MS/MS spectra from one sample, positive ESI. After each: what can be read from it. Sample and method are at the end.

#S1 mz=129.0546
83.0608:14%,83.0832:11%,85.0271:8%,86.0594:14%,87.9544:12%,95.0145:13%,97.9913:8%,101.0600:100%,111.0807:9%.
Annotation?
C6H9O3+; most likely C6H8O3 as [M+H]+. No structure assigned. (p = 0.79). It comes off at 3.3 min.
Candidates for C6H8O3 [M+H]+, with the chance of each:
- 4,7-dioxaspiro[2.5]octan-8-one, O=C1OCCOC12CC2, p=9%
- 3-ethyl-4-hydroxy-2H-furan-5-one, CCC1=C(O)C(=O)OC1, p=4%
- something else, p=87%
Peak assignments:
- 101.0600 = C5H9O2+ loss of CO

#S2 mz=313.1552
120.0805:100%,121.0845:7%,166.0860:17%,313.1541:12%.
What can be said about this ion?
Likely Phe-Phe, NC(Cc1ccccc1)C(=O)NC(Cc1ccccc1)C(=O)O or a close isomer (C18H20N2O3, [M+H]+). Class: Carboxylic acids and derivatives. (p = 0.82). It comes off at 3.3 min.
Candidates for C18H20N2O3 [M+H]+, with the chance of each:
- Phe-Phe, NC(Cc1ccccc1)C(=O)NC(Cc1ccccc1)C(=O)O, p=82%
- something else, p=18%
Peak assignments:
- 313.1541 = precursor
- 166.0860 = C9H12NO2+
- 120.0805 = C8H10N+

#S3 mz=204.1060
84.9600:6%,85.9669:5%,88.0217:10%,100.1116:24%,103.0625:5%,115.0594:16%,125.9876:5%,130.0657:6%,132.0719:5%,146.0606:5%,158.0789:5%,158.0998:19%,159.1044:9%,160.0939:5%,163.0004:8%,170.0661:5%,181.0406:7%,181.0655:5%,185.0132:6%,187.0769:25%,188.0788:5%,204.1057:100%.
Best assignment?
Composition C9H18NO2S+; not identified further. A better scan would help confirm this. It comes off at 3.3 min.

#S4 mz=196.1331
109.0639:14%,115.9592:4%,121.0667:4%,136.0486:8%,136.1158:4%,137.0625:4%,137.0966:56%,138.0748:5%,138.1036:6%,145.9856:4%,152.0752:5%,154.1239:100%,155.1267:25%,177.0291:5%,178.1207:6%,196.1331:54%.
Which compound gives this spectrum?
Composition C11H18NO2+; not identified further. It comes off at 3.3 min.

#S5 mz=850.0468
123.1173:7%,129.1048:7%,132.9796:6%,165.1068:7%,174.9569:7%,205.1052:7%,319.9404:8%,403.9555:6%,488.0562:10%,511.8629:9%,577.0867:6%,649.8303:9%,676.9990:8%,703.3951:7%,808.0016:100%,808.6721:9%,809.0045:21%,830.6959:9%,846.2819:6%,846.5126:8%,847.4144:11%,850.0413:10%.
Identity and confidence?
Losses from the precursor: C3H6 to 808.0016. Low-mass fragments fit 123.1173 C9H15+. It comes off at 3.3 min.

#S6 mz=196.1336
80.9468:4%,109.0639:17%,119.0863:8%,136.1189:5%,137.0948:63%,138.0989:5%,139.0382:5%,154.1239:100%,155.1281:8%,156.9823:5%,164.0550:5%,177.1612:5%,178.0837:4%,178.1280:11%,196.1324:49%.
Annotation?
Composition C11H18NO2+; not identified further. A better scan would help confirm this. It comes off at 3.3 min.

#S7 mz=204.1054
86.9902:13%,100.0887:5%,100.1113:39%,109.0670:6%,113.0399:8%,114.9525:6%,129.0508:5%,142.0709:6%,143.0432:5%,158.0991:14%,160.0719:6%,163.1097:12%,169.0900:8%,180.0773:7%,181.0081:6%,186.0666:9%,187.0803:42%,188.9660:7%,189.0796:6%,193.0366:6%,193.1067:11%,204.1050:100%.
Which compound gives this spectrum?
Composition C9H18NO2S+; not identified further. A better scan would help confirm this. It comes off at 3.3 min.

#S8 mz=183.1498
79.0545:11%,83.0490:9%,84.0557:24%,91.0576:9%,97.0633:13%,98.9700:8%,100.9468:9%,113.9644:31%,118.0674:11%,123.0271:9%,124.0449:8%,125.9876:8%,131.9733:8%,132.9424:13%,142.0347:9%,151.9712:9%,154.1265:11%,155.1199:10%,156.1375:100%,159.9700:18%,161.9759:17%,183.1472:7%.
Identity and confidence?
Composition C10H19N2O+; not identified further. A better scan would help confirm this. It comes off at 3.4 min.

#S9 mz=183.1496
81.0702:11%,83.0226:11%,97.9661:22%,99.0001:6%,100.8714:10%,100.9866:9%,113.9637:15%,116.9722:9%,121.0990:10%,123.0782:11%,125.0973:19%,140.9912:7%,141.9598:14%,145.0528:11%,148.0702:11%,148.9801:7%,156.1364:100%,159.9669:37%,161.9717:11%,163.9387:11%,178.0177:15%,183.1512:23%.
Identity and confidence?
Composition C10H19N2O+; not identified further. A better scan would help confirm this. Much of the strong signal is not assigned to this ion. It comes off at 3.4 min.

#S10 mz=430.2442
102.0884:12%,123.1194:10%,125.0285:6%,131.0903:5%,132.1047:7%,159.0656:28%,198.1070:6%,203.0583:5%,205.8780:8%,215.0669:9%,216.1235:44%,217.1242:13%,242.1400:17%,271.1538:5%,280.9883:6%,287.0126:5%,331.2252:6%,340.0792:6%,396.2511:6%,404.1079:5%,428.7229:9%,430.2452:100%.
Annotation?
Tentative composition C21H36NO8+. A better scan would help confirm this. It comes off at 3.4 min.

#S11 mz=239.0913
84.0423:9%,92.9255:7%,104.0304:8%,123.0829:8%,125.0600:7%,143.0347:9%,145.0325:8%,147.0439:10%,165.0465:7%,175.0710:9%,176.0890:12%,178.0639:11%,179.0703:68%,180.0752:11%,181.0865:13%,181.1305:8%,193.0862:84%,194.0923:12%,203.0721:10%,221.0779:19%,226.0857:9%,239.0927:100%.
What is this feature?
C12H15O5+; most likely C12H14O5 as [M+H]+. No structure assigned. (p = 0.74). It comes off at 3.4 min.
Candidates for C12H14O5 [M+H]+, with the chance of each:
- 3-(4-methoxyphenyl)pentanedioic acid, COc1ccc(C(CC(=O)O)CC(=O)O)cc1, p=14%
- Radicinol, CC=Cc1cc2c(c(=O)o1)C(O)C(O)C(C)O2, p=11%
- something else, p=75%
Peak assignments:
- 239.0927 = precursor
- 193.0862 = C11H13O3+ loss of CH2O2
- 181.0865 = C10H13O3+ loss of C2H2O2
- 179.0703 = C10H11O3+ loss of C2H4O2
- 147.0439 = C9H7O2+ loss of C3H8O3
- 143.0347 = C6H7O4+ loss of C6H8O
- 125.0600 = C7H9O2+

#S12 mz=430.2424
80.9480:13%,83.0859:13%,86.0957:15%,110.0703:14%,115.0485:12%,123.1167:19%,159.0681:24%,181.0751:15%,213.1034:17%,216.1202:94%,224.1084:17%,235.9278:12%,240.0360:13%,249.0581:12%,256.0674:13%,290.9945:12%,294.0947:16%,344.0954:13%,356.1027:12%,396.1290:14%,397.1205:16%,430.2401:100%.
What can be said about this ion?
Low-mass fragments fit 123.1167 C9H15+, 83.0859 C6H11+. It comes off at 3.4 min.

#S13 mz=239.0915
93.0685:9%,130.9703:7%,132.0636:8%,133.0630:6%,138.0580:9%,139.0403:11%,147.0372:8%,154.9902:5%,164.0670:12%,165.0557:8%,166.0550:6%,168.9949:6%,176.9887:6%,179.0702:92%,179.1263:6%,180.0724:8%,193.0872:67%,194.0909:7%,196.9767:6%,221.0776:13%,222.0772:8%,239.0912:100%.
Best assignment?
C12H15O5+; most likely C12H14O5 as [M+H]+. No structure assigned. A better scan would help confirm this. (p = 0.91). It comes off at 3.4 min.
Candidates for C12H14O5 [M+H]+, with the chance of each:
- 3-carboxy-4-methyl-5-propylene-2-furanpropanoic acid, CC=Cc1oc(CCC(=O)O)c(C(=O)O)c1C, p=32%
- 3,4-dimethyl-5-carboxyethyl-2-furanacrylic acid, Cc1c(C=CC(=O)O)oc(CCC(=O)O)c1C, p=13%
- CC1=CC(=O)C(CC(=O)O)(CC(=O)O)C(C)=C1, p=3%
- CC1=CC=C(C)C(CC(=O)O)(CC(=O)O)C1=O, p=3%
- something else, p=49%
Peak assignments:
- 239.0912 = precursor
- 179.0702 = C10H11O3+ loss of C2H4O2

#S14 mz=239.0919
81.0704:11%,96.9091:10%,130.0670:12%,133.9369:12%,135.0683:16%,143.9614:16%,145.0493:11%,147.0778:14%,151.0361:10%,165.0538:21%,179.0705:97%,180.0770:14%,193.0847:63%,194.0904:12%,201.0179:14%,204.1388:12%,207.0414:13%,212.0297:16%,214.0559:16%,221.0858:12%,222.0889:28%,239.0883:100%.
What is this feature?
Losses from the precursor: C2H4O2 to 179.0705. Low-mass fragments fit 81.0704 C6H9+. It comes off at 3.4 min.

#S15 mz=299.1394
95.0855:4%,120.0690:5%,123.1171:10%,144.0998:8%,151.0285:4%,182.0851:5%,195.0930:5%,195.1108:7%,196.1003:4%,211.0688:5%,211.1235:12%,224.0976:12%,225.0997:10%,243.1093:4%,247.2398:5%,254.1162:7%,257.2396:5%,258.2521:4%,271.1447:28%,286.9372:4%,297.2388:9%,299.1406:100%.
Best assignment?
Tentative composition C17H19N2O3+. It comes off at 3.4 min.

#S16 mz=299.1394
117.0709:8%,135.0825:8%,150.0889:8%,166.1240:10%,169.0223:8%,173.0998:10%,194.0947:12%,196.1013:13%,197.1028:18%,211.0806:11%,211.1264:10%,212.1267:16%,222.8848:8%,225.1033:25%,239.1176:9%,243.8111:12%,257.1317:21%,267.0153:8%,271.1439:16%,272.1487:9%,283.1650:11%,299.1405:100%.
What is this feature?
Tentative composition C17H19N2O3+. It comes off at 3.5 min.

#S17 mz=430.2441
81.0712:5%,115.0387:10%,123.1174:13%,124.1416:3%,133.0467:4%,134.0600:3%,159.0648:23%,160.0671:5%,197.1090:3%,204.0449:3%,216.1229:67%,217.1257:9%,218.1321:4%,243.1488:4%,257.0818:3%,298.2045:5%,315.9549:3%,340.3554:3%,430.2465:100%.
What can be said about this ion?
Low-mass fragments fit 123.1174 C9H15+, 115.0387 C5H7O3+. It comes off at 3.5 min.

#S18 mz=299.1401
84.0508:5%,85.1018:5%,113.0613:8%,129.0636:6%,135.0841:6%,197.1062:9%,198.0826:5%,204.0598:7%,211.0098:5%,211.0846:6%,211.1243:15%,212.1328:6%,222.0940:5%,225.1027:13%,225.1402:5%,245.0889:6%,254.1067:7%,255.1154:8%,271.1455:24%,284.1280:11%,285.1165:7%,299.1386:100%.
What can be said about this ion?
Tentative composition C17H19N2O3+. A better scan would help confirm this. It comes off at 3.5 min.

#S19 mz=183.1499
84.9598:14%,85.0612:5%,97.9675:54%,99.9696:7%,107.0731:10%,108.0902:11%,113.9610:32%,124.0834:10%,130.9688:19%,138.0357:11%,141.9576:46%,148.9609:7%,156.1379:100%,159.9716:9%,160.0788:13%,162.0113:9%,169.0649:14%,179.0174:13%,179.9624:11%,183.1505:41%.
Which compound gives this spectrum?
Composition C10H19N2O+; not identified further. A better scan would help confirm this. Much of the strong signal is not assigned to this ion. It comes off at 3.5 min.

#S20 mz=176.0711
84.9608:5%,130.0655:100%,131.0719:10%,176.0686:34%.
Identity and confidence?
C10H10NO2+; most likely C10H9NO2 as [M+H]+. No structure assigned. A better scan would help confirm this. (p = 0.90). It comes off at 3.6 min.
Peak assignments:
- 176.0686 = precursor
- 130.0655 = C9H8N+ loss of CH2O2

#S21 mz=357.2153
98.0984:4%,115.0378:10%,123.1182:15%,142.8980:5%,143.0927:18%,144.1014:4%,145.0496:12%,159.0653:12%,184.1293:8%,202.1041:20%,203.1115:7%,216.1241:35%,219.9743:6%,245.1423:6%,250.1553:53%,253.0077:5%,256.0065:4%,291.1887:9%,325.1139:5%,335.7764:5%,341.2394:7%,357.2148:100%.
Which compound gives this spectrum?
Low-mass fragments fit 145.0496 C6H9O4+, 143.0927 C5H11N4O+. It comes off at 3.6 min.

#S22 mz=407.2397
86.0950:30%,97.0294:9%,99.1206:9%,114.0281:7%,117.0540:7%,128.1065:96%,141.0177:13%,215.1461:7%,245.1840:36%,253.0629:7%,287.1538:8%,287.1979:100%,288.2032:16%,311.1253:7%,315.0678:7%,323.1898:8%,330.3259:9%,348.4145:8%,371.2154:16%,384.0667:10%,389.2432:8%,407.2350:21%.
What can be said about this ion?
Low-mass fragments fit 117.0540 C5H9O3+. It comes off at 3.6 min.

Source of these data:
Source: Homo sapiens
Mass spectrometer: maXis 4G
Preparation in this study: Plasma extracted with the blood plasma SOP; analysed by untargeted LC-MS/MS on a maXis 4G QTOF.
Material: blood plasma
Clinical group: healthy
Title: Nobel twin study blood plasma
Tags: blood, serum, twins, NAFLD, Cirrhosis
MassIVE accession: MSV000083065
